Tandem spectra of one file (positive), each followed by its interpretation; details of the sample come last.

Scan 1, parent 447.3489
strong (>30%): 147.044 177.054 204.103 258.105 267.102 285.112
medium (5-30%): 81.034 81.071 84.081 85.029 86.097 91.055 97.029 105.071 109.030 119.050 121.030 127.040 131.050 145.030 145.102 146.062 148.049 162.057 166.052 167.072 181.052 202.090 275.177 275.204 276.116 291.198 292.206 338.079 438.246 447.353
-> Small ions: 145.102 C11H13+, 127.040 C6H7O3+, 109.030 C6H5O2+, 105.071 C8H9+, 97.029 C5H5O2+, 91.055 C7H7+, 86.097 C5H12N+, 85.029 C4H5O2+, 84.081 C5H10N+, 81.071 C6H9+, 81.034 C5H5O+. RT 2.9 min.

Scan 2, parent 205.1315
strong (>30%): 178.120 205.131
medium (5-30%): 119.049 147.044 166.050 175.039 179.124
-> Best ion formula, uncertain: C10H18N2NaO+. RT 2.9 min.
Peaks: 178.120: C9H17NNaO+; 205.131: precursor

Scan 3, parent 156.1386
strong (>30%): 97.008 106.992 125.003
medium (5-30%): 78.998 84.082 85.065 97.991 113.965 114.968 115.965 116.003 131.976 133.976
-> Best ion formula, uncertain: C9H18NO+. May be an in-source fragment. Some main peaks are unassigned, so the spectrum may be mixed. RT 2.9 min.

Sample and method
Organism: Zea mays
Mass spectrometer: Q-Exactive
Preparation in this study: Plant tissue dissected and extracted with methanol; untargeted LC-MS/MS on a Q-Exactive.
Extract: methanol
Treatment: untreated control
Material: corn plant tissue
Study: Corn-Bacillus Interaction V
Tags: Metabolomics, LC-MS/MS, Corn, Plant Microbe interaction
